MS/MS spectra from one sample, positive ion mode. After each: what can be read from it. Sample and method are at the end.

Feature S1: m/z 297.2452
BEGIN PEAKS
279.233 / 100 "C18H31O2+ (H2O lost)"
95.086 / 29 "C7H11+"
139.114 / 22
280.237 / 18
93.071 / 17 "C7H9+"
81.071 / 15 "C6H9+"
297.244 / 14 "precursor"
121.105 / 13
203.128 / 13
97.100 / 12 "C7H13+"
END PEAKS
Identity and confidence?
Likely formula C18H32O3 ([M+H]+, ion C18H33O3+). This scan alone may not settle the call. Estimated probability 0.80. Elutes at 369 s.

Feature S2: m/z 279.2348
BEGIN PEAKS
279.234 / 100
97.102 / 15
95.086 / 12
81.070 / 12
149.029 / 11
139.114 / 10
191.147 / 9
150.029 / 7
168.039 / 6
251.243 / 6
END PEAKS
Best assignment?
Unassigned. Elutes at 369 s.

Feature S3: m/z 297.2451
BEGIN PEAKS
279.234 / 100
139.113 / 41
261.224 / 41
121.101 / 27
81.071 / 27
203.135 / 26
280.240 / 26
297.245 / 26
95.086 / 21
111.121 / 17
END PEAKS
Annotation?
Ion formula C18H33O3+; adduct and structure open. This scan alone may not settle the call. Elutes at 369 s.

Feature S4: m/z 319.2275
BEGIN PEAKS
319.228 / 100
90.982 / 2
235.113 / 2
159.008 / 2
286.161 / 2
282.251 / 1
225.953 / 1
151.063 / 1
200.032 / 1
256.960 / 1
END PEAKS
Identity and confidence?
Tentative composition C20H31O3+. This scan alone may not settle the call. Elutes at 371 s.

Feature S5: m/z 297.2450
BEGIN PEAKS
279.234 / 100 "C18H31O2+ (H2O lost)"
139.113 / 35 "C9H15O+ (C9H18O2 lost)"
280.234 / 20
95.087 / 17 "C7H11+"
81.071 / 10
261.223 / 10 "C18H29O+ (2 H2O lost)"
107.087 / 9 "C8H11+ (C10H22O3 lost)"
97.064 / 8 "C6H9O+"
251.233 / 8
167.142 / 8
END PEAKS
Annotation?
Likely formula C18H32O3 ([M+H]+, ion C18H33O3+). Estimated probability 0.87. Elutes at 371 s.

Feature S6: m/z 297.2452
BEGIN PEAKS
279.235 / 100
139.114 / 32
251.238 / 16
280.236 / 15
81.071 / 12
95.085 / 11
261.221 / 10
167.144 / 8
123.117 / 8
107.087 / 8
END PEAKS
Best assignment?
Ion formula C18H33O3+; adduct and structure open. This scan alone may not settle the call. Elutes at 372 s.

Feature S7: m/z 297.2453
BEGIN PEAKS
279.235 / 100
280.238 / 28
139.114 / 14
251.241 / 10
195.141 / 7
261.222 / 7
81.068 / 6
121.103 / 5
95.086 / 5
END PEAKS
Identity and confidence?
Ion formula C18H33O3+; adduct and structure open. This scan alone may not settle the call. Elutes at 373 s.

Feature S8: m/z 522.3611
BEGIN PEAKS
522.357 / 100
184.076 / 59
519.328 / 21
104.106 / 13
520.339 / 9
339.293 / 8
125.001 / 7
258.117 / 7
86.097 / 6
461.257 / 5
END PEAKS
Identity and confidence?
Fragments with one fitting formula: 104.106 C5H14NO+, 86.097 C5H12N+. Often a marker: 104.106 (choline); isomers are possible. Elutes at 377 s.

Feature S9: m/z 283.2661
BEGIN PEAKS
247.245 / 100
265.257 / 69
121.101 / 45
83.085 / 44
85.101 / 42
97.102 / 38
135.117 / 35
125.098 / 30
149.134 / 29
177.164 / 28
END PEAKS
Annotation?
Ion formula C18H35O2+; adduct and structure open. Elutes at 378 s.

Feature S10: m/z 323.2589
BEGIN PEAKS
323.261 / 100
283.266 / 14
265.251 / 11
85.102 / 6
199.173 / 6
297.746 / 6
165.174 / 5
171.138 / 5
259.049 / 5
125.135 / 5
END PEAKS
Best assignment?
Fragments with one fitting formula: 85.102 C6H13+. Elutes at 378 s.

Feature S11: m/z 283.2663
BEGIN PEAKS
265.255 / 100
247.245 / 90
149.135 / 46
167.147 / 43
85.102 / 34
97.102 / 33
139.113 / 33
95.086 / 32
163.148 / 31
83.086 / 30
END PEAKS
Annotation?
Losses from the precursor: H2O to 265.255, 2 H2O to 247.245. Fragments with one fitting formula: 139.113 C9H15O+, 83.086 C6H11+. Elutes at 379 s.

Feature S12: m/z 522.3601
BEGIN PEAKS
522.360 / 100 "precursor"
184.075 / 73 "C12H10NO+"
104.109 / 17
125.001 / 9 "C2H6O4P+"
519.325 / 8
86.096 / 8 "C5H12N+"
339.296 / 5
258.116 / 5
341.307 / 5
504.337 / 4
END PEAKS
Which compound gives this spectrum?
Ion formula C26H53NO7P+; adduct and structure open. Class: Glycerophospholipids. This scan alone may not settle the call. Estimated probability 0.92. Elutes at 379 s.

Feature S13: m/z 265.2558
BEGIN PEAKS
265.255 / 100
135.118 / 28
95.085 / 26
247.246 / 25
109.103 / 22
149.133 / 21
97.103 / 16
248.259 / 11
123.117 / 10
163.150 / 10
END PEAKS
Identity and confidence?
Losses from the precursor: H2O to 247.246. Elutes at 380 s.

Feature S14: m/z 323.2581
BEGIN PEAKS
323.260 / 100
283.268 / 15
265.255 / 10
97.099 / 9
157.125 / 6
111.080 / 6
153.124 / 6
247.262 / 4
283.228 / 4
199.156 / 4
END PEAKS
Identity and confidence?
Tentative composition C20H35O3+. Elutes at 380 s.

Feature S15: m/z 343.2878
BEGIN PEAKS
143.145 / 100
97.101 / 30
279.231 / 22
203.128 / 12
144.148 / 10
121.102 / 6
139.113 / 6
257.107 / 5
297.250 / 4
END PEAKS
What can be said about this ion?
Fragments with one fitting formula: 139.113 C9H15O+, 121.102 C9H13+, 97.101 C7H13+. Elutes at 382 s.

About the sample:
Organism or sample type: Homo sapiens
Mass spectrometer: impact
Study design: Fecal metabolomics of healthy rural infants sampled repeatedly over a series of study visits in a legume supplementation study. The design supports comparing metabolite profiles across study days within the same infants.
Run details: method: C18 reverse phase, ESI positive, Maxis Impact HD; time: day 12; extract: ethanol-water (9:1); clinical group: healthy; material: feces
Study: Malawi Legume Study
